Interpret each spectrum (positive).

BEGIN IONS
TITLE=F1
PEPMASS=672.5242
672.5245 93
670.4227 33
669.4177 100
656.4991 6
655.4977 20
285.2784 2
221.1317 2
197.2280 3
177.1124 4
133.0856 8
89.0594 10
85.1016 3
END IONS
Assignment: Ion formula probably C34H74NO11+. The call may need more than this one scan. Some main peaks are unassigned, so the spectrum may be mixed. Retention 569 s.

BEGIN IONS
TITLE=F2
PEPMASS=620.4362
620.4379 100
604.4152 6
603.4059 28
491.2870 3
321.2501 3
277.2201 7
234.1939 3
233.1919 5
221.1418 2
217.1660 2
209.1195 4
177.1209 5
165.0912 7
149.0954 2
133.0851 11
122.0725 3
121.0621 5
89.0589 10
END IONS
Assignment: [M+NH4]+ of C32H58O10; best candidate, uncertain: Igepal CA, CC(C)(C)CC(C)(C)c1ccc(OCCOCCOCCOCCOCCOCCOCCOCCOCCO)cc1. Class: Benzene and substituted derivatives. Estimated probability 0.55. Retention 570 s.
Peak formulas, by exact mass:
  89.0589 = C4H9O2+
  133.0851 = C6H13O3+
  149.0954 = C10H13O+
  165.0912 = C10H13O2+
  491.2870 = C24H43O10+
  603.4059 = C32H59O10+
  620.4379 = C32H62NO10+ precursor
Possible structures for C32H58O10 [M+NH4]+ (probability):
  0.55 Igepal CA, CC(C)(C)CC(C)(C)c1ccc(OCCOCCOCCOCCOCCOCCOCCOCCOCCO)cc1
  0.13 CCCCCCCCc1ccc(OCCOCCOCCOCCOCCOCCOCCOCCOCCO)cc1
  0.32 other

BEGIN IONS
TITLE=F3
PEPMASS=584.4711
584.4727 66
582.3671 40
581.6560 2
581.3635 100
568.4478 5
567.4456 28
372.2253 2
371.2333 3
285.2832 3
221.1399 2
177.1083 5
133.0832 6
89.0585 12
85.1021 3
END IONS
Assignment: Ion C30H66NO9+, likely [M+NH4]+ of C30H62O9; structure open. Some main peaks are unassigned, so the spectrum may be mixed. Retention 571 s.

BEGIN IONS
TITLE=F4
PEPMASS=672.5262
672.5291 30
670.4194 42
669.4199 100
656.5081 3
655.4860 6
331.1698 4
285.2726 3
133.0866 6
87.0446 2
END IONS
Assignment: Ion formula probably C34H74NO11+. The call may need more than this one scan. Some main peaks are unassigned, so the spectrum may be mixed. Retention 568 s.

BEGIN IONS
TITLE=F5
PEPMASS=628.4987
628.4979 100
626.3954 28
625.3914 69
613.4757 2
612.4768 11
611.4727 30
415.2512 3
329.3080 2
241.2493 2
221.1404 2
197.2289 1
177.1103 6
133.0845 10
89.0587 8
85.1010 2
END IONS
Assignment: Ion C32H70NO10+, likely [M+NH4]+ of C32H66O10; structure open. Retention 571 s.

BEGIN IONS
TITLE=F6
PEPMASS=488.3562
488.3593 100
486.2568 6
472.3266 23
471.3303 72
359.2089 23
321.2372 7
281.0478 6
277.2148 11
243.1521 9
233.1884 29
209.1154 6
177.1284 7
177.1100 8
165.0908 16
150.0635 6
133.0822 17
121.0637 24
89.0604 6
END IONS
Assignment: Composition C26H50NO7+; not identified further. Class: Benzene and substituted derivatives. A better scan would help confirm this. Estimated probability 0.97. Retention 570 s.
Peak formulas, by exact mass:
  121.0637 = C8H9O+
  165.0908 = C10H13O2+
  177.1284 = C12H17O+
  209.1154 = C12H17O3+
  233.1884 = C16H25O+
  471.3303 = C26H47O7+
  472.3266 = C25H46NO7+
  488.3593 = C26H50NO7+ precursor

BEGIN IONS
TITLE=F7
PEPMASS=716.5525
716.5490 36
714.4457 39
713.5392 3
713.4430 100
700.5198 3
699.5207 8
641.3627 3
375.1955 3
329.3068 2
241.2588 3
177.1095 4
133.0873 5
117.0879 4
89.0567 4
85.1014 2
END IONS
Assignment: Ion formula probably C36H78NO12+. The call may need more than this one scan. Some main peaks are unassigned, so the spectrum may be mixed. Retention 567 s.

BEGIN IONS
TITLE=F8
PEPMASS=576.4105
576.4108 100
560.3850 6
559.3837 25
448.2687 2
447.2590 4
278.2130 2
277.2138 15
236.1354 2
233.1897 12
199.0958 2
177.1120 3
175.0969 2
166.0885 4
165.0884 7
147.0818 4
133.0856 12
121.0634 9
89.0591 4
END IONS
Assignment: [M+NH4]+ of C30H54O9; best candidate, uncertain: Anapoe-X-114, CC(C)(C)CC(C)(C)c1ccc(OCCOCCOCCOCCOCCOCCOCCOCCO)cc1. Estimated probability 0.55. Retention 567 s.
Peak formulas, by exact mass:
  89.0591 = C4H9O2+
  121.0634 = C8H9O+
  133.0856 = C6H13O3+
  175.0969 = C8H15O4+
  177.1120 = C8H17O4+
  199.0958 = C10H15O4+
  233.1897 = C16H25O+
  277.2138 = C18H29O2+
  278.2130 = C17H28NO2+
  447.2590 = C22H39O9+
  559.3837 = C30H55O9+
  576.4108 = C30H58NO9+ precursor
Possible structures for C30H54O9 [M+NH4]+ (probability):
  0.55 Anapoe-X-114, CC(C)(C)CC(C)(C)c1ccc(OCCOCCOCCOCCOCCOCCOCCOCCO)cc1
  0.04 CCCCCCCCc1ccc(OCCOCCOCCOCCOCCOCCOCCOCCO)cc1
  0.41 other

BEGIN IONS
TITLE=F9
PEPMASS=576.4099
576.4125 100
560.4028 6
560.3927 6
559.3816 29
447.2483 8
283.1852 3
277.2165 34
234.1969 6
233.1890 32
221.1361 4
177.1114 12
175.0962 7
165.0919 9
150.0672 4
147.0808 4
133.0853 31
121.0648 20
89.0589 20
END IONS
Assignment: [M+NH4]+ of C30H54O9; best candidate, uncertain: Anapoe-X-114, CC(C)(C)CC(C)(C)c1ccc(OCCOCCOCCOCCOCCOCCOCCOCCO)cc1. Estimated probability 0.54. Retention 572 s.
Peak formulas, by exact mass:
  89.0589 = C4H9O2+
  121.0648 = C8H9O+
  133.0853 = C6H13O3+
  147.0808 = C10H11O+
  165.0919 = C10H13O2+
  175.0962 = C8H15O4+
  177.1114 = C8H17O4+
  221.1361 = C10H21O5+
  233.1890 = C16H25O+
  277.2165 = C18H29O2+
  559.3816 = C30H55O9+
  576.4125 = C30H58NO9+ precursor
Possible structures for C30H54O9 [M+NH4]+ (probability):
  0.54 Anapoe-X-114, CC(C)(C)CC(C)(C)c1ccc(OCCOCCOCCOCCOCCOCCOCCOCCO)cc1
  0.04 CCCCCCCCc1ccc(OCCOCCOCCOCCOCCOCCOCCOCCO)cc1
  0.42 other

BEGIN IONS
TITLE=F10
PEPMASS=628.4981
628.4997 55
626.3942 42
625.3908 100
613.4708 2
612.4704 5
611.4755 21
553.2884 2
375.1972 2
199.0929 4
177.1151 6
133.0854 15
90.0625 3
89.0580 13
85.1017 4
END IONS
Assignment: Ion C32H70NO10+, likely [M+NH4]+ of C32H66O10; structure open. Some main peaks are unassigned, so the spectrum may be mixed. Retention 570 s.

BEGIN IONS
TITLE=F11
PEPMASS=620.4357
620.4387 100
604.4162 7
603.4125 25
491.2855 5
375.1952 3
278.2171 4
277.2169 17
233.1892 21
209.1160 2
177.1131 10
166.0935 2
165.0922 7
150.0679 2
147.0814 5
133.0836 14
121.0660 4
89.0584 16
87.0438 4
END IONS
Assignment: [M+NH4]+ of C32H58O10; best candidate, uncertain: Igepal CA, CC(C)(C)CC(C)(C)c1ccc(OCCOCCOCCOCCOCCOCCOCCOCCOCCO)cc1. Class: Benzene and substituted derivatives. Estimated probability 0.57. Retention 564 s.
Peak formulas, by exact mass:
  87.0438 = C4H7O2+
  89.0584 = C4H9O2+
  147.0814 = C10H11O+
  177.1131 = C8H17O4+
  209.1160 = C12H17O3+
  233.1892 = C16H25O+
  277.2169 = C18H29O2+
  491.2855 = C24H43O10+
  603.4125 = C32H59O10+
  620.4387 = C32H62NO10+ precursor
Possible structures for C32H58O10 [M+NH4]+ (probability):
  0.57 Igepal CA, CC(C)(C)CC(C)(C)c1ccc(OCCOCCOCCOCCOCCOCCOCCOCCOCCO)cc1
  0.13 CCCCCCCCc1ccc(OCCOCCOCCOCCOCCOCCOCCOCCOCCO)cc1
  0.30 other

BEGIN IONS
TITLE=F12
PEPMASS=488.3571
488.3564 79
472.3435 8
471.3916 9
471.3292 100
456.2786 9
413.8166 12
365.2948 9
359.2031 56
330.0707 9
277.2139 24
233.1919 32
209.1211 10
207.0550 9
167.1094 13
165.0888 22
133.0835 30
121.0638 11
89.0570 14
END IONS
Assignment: Likely CC(C)(C)CC(C)(C)c1ccc(OCCOCCOCCOCCOCCOCCO)cc1 (C26H46O7, [M+NH4]+). Class: Benzene and substituted derivatives. A better scan would help confirm this. Estimated probability 0.73. Retention 569 s.
Peak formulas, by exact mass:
  121.0638 = C8H9O+
  165.0888 = C10H13O2+
  359.2031 = C18H31O7+ (*c1ccc(OCCOCCOCCOCCOCCOCCO)cc1)
  471.3292 = C26H47O7+
  488.3564 = C26H50NO7+ precursor
Possible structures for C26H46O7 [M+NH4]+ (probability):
  0.73 CC(C)(C)CC(C)(C)c1ccc(OCCOCCOCCOCCOCCOCCO)cc1
  0.27 other

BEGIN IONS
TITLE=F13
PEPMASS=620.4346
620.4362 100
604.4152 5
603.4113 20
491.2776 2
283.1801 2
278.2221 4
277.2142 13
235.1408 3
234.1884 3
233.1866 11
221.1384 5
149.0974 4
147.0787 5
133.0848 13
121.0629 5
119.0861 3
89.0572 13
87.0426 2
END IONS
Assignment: Ion C32H62NO10+, likely [M+NH4]+ of C32H58O10; structure open. Class: Phenol ethers. Estimated probability 0.83. Retention 566 s.
Peak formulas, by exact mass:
  87.0426 = C4H7O2+
  119.0861 = C9H11+
  121.0629 = C8H9O+
  133.0848 = C6H13O3+
  147.0787 = C10H11O+
  221.1384 = C10H21O5+
  277.2142 = C18H29O2+
  603.4113 = C32H59O10+
  620.4362 = C32H62NO10+ precursor
Possible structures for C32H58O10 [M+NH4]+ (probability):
  0.44 CCCCCCCCc1ccc(OCCOCCOCCOCCOCCOCCOCCOCCOCCO)cc1
  0.11 CC(C)CCCCCc1ccc(OCCOCCOCCOCCOCCOCCOCCOCCOCCO)cc1
  0.45 other

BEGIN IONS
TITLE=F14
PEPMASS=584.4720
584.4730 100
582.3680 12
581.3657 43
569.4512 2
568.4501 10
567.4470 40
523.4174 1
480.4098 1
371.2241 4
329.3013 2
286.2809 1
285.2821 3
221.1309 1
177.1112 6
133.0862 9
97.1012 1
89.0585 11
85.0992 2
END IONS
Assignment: Ion C30H66NO9+, likely [M+NH4]+ of C30H62O9; structure open. Class: Organooxygen compounds. Estimated probability 0.79. Retention 573 s.
Peak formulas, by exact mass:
  89.0585 = C4H9O2+
  133.0862 = C6H13O3+
  177.1112 = C8H17O4+
  371.2241 = C16H35O9+
  567.4470 = C30H63O9+
  584.4730 = C30H66NO9+ precursor
Possible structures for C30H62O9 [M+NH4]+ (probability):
  0.49 CCCCCCCCCCCCCCOCCOCCOCCOCCOCCOCCOCCOCCO
  0.51 other

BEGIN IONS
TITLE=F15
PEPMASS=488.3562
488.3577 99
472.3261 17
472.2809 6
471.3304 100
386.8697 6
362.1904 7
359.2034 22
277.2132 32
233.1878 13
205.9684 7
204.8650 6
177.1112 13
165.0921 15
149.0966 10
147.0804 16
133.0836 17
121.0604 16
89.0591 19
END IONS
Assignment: Likely CC(C)(C)CC(C)(C)c1ccc(OCCOCCOCCOCCOCCOCCO)cc1 (C26H46O7, [M+NH4]+). Class: Benzene and substituted derivatives. A better scan would help confirm this. Estimated probability 0.73. Retention 568 s.
Peak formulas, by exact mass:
  147.0804 = C10H11O+
  149.0966 = C10H13O+
  233.1878 = C16H25O+ (*CCOc1ccc(C(C)(C)CC(C)(C)C)cc1)
  359.2034 = C18H31O7+ (*c1ccc(OCCOCCOCCOCCOCCOCCO)cc1)
  471.3304 = C26H47O7+
  472.3261 = C25H46NO7+
  488.3577 = C26H50NO7+ precursor
Possible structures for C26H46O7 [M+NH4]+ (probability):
  0.73 CC(C)(C)CC(C)(C)c1ccc(OCCOCCOCCOCCOCCOCCO)cc1
  0.27 other

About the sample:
Organism: Citrus sinensis
Instrument: maXis 4G
Material: leaf
Extract: ethanol (100%)
Dataset: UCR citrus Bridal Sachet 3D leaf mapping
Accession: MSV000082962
